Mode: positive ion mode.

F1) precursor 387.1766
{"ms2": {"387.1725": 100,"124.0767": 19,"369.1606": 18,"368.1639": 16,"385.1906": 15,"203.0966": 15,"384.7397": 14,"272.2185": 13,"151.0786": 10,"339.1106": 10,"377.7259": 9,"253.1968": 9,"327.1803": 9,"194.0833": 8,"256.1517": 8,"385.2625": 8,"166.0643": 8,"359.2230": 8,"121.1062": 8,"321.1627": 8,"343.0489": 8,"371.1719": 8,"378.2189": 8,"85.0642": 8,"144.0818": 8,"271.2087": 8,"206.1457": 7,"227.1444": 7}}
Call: Tentative composition C20H28NaO6+. This ion alone may not settle the call. Observed at 163 s.

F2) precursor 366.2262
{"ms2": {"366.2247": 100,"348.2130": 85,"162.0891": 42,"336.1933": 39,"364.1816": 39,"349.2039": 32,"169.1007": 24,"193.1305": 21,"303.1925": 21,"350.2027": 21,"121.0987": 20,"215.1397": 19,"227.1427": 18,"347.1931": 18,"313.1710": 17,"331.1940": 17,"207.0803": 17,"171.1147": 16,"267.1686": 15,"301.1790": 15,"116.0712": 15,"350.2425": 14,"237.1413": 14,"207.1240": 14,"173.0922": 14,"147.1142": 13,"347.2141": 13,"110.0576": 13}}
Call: Tentative composition C20H32NO5+. Observed at 211 s.
Peak assignments: 366.2247 = C20H32NO5+ (precursor); 348.2130 = C20H30NO4+; 303.1925 = C19H27O3+; 301.1790 = C19H25O3+; 171.1147 = C13H15+; 169.1007 = C13H13+; 116.0712 = C5H10NO2+

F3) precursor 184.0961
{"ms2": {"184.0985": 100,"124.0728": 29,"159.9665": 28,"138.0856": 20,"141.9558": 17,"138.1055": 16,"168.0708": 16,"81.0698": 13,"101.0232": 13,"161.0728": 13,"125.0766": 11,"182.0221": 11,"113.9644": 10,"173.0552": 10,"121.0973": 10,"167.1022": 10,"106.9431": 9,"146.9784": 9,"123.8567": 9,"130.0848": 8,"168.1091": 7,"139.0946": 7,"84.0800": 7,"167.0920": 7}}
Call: Low-mass fragments fit 101.0232 C4H5O3+, 84.0800 C5H10N+, 81.0698 C6H9+. Often a marker: 84.0800 (lysine or pipecolate immonium); isomers are possible. No formula scored well. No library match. Observed at 143 s.

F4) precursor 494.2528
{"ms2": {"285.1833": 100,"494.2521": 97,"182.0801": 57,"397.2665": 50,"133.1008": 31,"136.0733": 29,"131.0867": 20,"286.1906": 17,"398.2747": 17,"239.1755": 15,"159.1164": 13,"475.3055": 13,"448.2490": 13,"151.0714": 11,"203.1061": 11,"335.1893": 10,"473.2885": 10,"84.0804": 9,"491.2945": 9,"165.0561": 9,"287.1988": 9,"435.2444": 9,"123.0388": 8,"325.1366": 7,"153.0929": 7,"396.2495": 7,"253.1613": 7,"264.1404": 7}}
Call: Tentative composition C29H36NO6+. Observed at 331 s.
Peak assignments: 494.2521 = C29H36NO6+ (precursor); 448.2490 = C28H34NO4+; 396.2495 = C25H34NO3+; 287.1988 = C19H27O2+; 285.1833 = C19H25O2+; 253.1613 = C11H25O6+; 203.1061 = C13H15O2+; 182.0801 = C9H12NO3+; 159.1164 = C12H15+; 133.1008 = C10H13+; 131.0867 = C10H11+; 84.0804 = C5H10N+

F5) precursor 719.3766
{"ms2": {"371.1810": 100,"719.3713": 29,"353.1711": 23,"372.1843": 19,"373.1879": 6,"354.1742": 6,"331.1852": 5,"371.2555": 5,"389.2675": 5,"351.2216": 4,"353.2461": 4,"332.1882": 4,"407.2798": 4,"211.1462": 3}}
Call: Tentative composition C40H56NaO10+. Likely class: Prenol lipids. Observed at 249 s.
Peak assignments: 719.3713 = C40H56NaO10+ (precursor); 407.2798 = C24H39O5+; 331.1852 = C18H28NaO4+

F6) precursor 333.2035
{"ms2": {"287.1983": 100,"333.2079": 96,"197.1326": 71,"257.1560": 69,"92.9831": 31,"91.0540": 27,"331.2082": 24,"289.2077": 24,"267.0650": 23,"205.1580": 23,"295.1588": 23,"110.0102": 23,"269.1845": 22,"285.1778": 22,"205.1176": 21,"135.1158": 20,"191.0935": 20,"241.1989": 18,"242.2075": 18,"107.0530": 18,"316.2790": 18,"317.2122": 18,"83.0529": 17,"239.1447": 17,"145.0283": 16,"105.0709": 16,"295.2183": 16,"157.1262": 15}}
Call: C20H29O4+; most likely C20H28O4 as [M+H]+. No structure assigned. Observed at 368 s.

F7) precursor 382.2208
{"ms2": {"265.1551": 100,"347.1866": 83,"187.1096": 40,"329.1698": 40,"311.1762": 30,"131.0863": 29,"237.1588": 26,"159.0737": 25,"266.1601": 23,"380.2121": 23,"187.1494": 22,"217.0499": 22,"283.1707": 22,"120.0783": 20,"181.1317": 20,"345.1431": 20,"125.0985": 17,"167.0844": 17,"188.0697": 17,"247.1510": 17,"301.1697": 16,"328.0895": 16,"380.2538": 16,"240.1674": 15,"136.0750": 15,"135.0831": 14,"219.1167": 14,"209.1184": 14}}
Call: Tentative composition C20H32NO6+. Observed at 162 s.

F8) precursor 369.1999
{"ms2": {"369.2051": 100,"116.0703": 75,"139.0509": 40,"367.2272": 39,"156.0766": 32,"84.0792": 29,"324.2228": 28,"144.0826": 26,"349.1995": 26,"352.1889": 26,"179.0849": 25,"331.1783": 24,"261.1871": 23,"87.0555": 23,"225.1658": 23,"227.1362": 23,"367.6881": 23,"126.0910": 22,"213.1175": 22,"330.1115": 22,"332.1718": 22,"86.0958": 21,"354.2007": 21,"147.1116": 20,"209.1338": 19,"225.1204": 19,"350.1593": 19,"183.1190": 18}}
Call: Low-mass fragments fit 116.0703 C5H10NO2+, 87.0555 C3H7N2O+, 86.0958 C5H12N+, 84.0792 C5H10N+. Often a marker: 86.0958 (leucine or isoleucine immonium), 84.0792 (lysine or pipecolate immonium); isomers are possible. No formula scored well. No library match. Observed at 150 s.

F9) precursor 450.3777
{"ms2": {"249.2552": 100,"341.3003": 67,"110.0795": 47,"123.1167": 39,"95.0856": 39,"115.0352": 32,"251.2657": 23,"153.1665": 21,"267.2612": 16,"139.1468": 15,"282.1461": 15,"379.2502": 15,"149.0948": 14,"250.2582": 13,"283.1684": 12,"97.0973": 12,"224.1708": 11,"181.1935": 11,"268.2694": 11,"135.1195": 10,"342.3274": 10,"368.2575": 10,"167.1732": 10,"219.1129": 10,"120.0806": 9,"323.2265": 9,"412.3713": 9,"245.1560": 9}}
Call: Low-mass fragments fit 139.1468 C10H19+, 123.1167 C9H15+, 120.0806 C8H10N+, 95.0856 C7H11+. No formula scored well. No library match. Observed at 512 s.

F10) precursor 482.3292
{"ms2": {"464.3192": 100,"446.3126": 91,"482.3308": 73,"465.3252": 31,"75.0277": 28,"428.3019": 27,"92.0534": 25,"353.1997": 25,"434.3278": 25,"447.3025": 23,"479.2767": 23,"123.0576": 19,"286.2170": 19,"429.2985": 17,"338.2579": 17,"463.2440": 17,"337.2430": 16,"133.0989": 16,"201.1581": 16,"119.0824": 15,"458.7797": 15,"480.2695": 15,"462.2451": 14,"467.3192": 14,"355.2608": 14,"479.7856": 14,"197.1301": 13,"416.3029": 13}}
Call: The ion is C27H48NO4S+. This scan alone may not settle the call. Observed at 312 s.

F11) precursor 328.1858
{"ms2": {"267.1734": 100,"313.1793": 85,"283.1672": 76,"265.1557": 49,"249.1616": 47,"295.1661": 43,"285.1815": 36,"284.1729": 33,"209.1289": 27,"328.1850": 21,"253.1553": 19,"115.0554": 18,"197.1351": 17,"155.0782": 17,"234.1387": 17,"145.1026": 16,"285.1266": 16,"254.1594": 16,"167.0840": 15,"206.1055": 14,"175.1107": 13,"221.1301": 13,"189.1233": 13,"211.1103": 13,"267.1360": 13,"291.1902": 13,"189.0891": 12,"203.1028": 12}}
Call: Precursor loses HNCO to 285.1815, CH3NO to 283.1672, C2H5NO2 to 253.1553. Candidate ion formulas, none certain: C20H26NO3+ (score 0.16, explains 68%). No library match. Observed at 207 s.

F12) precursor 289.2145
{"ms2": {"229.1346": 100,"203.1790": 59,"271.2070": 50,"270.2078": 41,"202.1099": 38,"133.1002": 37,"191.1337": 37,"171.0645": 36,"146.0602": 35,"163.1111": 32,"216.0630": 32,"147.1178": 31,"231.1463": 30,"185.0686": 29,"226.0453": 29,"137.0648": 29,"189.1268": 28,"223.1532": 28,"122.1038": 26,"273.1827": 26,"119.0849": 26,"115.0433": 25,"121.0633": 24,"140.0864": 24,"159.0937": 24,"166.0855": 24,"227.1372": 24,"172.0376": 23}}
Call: Tentative composition C19H29O2+. Observed at 228 s.

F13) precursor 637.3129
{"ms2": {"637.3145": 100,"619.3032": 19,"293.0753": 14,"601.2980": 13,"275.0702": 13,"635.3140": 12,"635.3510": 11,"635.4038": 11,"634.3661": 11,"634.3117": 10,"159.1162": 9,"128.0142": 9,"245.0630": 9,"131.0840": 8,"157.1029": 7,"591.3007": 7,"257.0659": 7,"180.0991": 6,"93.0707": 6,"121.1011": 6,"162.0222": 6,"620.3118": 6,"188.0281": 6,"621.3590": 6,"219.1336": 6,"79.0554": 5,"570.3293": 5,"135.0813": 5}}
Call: Precursor loses H2O to 619.3032. Low-mass fragments fit 121.1011 C9H13+, 93.0707 C7H9+, 79.0554 C6H7+. No formula scored well. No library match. Observed at 389 s.

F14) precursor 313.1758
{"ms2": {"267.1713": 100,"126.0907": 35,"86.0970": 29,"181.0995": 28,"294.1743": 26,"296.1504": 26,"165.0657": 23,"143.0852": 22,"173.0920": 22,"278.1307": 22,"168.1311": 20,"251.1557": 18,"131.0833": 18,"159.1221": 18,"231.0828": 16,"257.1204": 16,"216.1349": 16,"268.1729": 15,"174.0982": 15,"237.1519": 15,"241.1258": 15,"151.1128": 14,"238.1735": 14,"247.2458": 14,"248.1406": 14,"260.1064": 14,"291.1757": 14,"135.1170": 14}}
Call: Precursor loses NH3 to 296.1504, CH2O2 to 267.1713. Low-mass fragments fit 151.1128 C10H15O+, 143.0852 C11H11+, 135.1170 C10H15+, 86.0970 C5H12N+. Often a marker: 86.0970 (leucine or isoleucine immonium); isomers are possible. No formula scored well. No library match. Observed at 194 s.

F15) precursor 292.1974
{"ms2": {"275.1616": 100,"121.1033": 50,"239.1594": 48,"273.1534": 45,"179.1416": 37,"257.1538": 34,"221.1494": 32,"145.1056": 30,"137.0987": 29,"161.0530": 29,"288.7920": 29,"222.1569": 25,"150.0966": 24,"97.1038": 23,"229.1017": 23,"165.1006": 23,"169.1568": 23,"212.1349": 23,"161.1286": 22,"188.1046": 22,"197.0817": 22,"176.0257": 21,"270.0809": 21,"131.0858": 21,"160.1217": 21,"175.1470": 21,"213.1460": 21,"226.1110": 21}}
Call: No formula scored well. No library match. Observed at 203 s.

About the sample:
Organism: Mus musculus
Mass spectrometer: maXis
Preparation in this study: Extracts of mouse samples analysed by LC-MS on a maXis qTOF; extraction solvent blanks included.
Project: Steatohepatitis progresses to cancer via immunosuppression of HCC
Tags: HCC, NAFLD, NASH
